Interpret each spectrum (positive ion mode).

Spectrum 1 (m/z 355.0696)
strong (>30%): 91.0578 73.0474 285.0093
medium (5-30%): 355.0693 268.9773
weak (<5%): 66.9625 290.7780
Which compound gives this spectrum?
Likely siloxane background ion. Elutes at 3.6 min.

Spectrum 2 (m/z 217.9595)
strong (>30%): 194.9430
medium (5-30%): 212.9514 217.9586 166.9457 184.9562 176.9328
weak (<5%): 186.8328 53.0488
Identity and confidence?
Likely inorganic or metal-containing ion. Elutes at 3.8 min.

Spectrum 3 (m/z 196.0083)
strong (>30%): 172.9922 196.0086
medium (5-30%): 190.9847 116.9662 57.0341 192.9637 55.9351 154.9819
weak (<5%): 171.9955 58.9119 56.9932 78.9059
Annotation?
Likely inorganic or metal-containing ion. Elutes at 4.0 min.

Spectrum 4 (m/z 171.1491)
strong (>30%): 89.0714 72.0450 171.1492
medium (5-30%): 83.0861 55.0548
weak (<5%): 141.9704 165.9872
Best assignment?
C9H19N2O+; most likely C9H18N2O as [M+H]+. No structure assigned. Elutes at 4.0 min.
Peak assignments: 171.1492 C9H19N2O+ precursor; 89.0714 C3H9N2O+ (loss of C6H10); 83.0861 C6H11+ (loss of C3H8N2O); 72.0450 C3H6NO+ (loss of C6H13N); 55.0548 C4H7+
Structure candidates for C9H18N2O [M+H]+, most likely first: 3-Cyclohexyl-1,1-dimethylurea, CN(C)C(=O)NC1CCCCC1, p=0.24; something else, p=0.76

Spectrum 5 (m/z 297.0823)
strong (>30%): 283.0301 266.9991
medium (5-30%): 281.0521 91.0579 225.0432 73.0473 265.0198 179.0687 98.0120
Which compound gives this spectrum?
Reads as iron adduct ion (FeC10H25O4S+). Elutes at 4.0 min.

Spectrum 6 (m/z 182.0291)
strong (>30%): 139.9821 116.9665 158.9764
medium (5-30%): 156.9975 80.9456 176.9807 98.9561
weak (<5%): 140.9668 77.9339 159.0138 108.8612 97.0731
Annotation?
Likely inorganic or metal-containing ion. Elutes at 4.1 min.

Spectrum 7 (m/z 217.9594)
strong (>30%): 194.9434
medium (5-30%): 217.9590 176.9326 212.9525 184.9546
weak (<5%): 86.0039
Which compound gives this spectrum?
Likely inorganic or metal-containing ion. Elutes at 4.9 min.

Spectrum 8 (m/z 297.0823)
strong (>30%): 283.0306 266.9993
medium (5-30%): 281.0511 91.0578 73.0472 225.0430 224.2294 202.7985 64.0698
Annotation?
Reads as iron adduct ion (FeC10H25O4S+). Elutes at 4.9 min.

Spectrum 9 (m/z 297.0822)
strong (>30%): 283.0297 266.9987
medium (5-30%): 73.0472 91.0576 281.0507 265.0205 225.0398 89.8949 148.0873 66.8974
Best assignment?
Reads as iron adduct ion (FeC10H25O4S+). Elutes at 5.9 min.

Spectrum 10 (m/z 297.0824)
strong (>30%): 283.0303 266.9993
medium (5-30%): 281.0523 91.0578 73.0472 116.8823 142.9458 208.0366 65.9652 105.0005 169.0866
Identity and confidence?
Reads as iron adduct ion (FeC10H25O4S+). Elutes at 6.3 min.

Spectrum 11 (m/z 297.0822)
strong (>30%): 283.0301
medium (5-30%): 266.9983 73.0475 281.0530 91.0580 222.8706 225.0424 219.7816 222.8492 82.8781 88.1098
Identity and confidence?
Reads as iron adduct ion (FeC10H25O4S+). Elutes at 6.8 min.

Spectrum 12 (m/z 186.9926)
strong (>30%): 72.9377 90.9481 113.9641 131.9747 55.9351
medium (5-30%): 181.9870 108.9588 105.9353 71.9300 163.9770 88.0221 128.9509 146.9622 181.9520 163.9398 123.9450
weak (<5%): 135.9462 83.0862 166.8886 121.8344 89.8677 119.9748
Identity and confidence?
Likely inorganic or metal-containing ion. Elutes at 6.8 min.

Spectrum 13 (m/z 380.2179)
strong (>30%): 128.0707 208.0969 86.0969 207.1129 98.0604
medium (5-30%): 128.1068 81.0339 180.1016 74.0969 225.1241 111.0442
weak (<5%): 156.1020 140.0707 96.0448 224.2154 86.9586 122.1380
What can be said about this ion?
Ranked ion formulas (unconfirmed): C19H30N3O5+ (80% of fragment height). Top candidate: [M+H]+ of C19H29N3O5. If C19H30N3O5+: fragment formulas: 225.1241 C11H17N2O3+, 208.0969 C11H14NO3+, 207.1129 C11H15N2O2+, 180.1016 C10H14NO2+, 156.1020 C8H14NO2+, 140.0707 C7H10NO2+, 128.1068 C7H14NO+, 128.0707 C6H10NO2+, 111.0442 C6H7O2+, 98.0604 C5H8NO+, 96.0448 C5H6NO+, 86.0969 C5H12N+, 81.0339 C5H5O+, 74.0969 C4H12N+. Elutes at 7.5 min.

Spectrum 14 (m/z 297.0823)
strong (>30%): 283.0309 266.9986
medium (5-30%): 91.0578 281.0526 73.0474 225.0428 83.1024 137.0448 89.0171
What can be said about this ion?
Reads as iron adduct ion (FeC10H25O4S+). Elutes at 7.7 min.

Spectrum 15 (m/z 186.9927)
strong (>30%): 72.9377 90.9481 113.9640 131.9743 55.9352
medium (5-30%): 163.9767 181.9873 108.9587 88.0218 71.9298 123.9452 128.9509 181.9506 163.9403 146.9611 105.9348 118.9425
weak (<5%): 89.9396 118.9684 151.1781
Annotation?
Likely inorganic or metal-containing ion. Elutes at 7.7 min.

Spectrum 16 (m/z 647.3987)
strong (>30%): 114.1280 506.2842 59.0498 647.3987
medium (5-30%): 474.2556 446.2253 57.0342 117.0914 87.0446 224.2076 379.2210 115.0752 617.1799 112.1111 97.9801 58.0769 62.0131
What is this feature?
Small ions: 117.0914 C6H13O2+, 115.0752 C6H11O2+, 114.1280 C7H16N+, 87.0446 C4H7O2+. Elutes at 7.8 min.

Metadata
MS platform: Q Exactive HF
Preparation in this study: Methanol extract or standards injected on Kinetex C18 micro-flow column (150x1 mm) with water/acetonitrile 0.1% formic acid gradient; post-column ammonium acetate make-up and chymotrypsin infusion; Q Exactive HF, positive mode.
Sample: run type: standard; dose: 10 ug/mL; material: galinamide
Title: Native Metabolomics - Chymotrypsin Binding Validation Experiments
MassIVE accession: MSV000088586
